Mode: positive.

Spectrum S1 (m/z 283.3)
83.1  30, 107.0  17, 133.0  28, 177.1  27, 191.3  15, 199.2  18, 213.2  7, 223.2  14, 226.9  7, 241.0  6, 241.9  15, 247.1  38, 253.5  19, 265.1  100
Tentative composition C18H35O2+. The call may need more than this one scan. Observed at 29.3 min. CE 35.

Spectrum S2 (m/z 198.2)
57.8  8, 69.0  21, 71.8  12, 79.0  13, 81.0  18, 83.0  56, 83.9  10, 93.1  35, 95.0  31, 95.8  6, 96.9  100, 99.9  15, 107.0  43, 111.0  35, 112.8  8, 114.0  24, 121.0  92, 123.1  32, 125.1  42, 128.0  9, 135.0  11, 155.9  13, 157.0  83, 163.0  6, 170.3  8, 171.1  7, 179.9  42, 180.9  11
Tentative composition C12H24NO+. The call may need more than this one scan. Observed at 27.3 min. CE 35.

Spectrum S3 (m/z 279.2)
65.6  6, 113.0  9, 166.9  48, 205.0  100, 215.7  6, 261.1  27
Tentative composition C16H23O4+. The call may need more than this one scan. Observed at 30.2 min. CE 35.

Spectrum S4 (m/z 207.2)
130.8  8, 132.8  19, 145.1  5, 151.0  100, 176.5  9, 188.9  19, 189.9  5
Tentative composition C10H23O4+. The call may need more than this one scan. Observed at 30.5 min. CE 35.

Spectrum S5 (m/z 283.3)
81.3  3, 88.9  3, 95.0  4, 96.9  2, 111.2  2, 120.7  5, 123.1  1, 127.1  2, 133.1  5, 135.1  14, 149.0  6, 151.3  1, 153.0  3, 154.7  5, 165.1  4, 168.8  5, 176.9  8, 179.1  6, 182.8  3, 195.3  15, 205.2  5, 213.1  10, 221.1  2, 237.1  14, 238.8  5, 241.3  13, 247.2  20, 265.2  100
Tentative composition C18H35O2+. The call may need more than this one scan. Observed at 30.9 min. CE 35.

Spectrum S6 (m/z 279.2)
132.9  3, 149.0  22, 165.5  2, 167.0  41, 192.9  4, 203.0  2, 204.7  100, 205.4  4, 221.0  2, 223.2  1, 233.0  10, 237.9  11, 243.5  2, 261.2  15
Tentative composition C16H23O4+. The call may need more than this one scan. Observed at 26.8 min. CE 35.

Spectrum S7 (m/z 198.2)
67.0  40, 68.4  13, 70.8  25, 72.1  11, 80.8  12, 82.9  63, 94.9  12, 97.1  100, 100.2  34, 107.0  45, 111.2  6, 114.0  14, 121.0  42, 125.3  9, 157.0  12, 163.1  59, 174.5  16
Tentative composition C12H24NO+. The call may need more than this one scan. Observed at 30.2 min. CE 35.

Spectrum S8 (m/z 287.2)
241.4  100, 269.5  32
Tentative composition C16H31O4+. A better scan would help confirm this. The spectrum may be mixed. Observed at 31.2 min. CE 35.

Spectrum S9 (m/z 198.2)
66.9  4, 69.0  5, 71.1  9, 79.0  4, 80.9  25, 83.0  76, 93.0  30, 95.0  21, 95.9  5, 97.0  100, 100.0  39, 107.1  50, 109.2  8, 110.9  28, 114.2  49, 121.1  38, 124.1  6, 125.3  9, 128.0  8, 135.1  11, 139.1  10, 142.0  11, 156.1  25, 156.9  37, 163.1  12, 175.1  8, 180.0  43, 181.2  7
Tentative composition C12H24NO+. The call may need more than this one scan. Observed at 26.5 min. CE 35.

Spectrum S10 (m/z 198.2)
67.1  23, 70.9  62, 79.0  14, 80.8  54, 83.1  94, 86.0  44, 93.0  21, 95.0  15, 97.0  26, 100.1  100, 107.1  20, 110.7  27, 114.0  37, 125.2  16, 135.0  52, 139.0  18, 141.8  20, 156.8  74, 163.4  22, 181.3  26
Tentative composition C12H24NO+. The call may need more than this one scan. Observed at 28.1 min. CE 35.

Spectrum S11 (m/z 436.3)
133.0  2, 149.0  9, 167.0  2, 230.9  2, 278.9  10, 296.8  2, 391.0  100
Tentative composition C26H46NO4+. The call may need more than this one scan. Observed at 26.5 min. CE 35.

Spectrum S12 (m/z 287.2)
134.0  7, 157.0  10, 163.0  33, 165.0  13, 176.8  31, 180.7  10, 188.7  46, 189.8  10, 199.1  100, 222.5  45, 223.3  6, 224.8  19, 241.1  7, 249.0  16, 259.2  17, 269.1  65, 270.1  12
Tentative composition C16H31O4+. A better scan would help confirm this. Observed at 27.8 min. CE 35.

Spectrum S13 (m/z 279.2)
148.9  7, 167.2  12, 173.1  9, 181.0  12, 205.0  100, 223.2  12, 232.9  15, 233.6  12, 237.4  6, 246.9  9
Tentative composition C16H23O4+. The call may need more than this one scan. Observed at 28.0 min. CE 35.

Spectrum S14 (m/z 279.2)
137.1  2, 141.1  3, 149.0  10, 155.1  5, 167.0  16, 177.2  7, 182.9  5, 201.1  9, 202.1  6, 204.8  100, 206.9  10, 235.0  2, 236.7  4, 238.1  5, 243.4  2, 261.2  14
Tentative composition C16H23O4+. The call may need more than this one scan. Observed at 30.9 min. CE 35.

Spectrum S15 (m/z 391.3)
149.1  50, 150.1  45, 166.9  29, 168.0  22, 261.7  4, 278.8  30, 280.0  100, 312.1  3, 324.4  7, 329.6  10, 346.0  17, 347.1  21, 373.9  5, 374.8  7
Tentative composition C24H39O4+. The call may need more than this one scan. Observed at 25.9 min. CE 35.

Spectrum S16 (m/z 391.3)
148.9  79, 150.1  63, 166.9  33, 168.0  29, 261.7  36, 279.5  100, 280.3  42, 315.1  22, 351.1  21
Tentative composition C24H39O4+. The call may need more than this one scan. Observed at 29.2 min. CE 35.

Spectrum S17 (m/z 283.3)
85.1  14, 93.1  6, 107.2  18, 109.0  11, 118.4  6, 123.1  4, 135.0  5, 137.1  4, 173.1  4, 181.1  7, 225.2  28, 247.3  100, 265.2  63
Tentative composition C18H35O2+. The call may need more than this one scan. Observed at 28.1 min. CE 35.

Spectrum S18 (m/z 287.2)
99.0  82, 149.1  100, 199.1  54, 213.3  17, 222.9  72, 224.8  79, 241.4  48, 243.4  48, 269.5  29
Tentative composition C16H31O4+. The call may need more than this one scan. Observed at 30.4 min. CE 35.

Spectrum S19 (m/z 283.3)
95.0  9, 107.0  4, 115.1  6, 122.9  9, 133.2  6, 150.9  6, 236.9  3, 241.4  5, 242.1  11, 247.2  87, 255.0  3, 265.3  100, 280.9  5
Tentative composition C18H35O2+. The call may need more than this one scan. Observed at 26.3 min. CE 35.

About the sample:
Acquired on: LTQ-FT (Thermo Fisher Scientific)
This injection: blank injection
Title: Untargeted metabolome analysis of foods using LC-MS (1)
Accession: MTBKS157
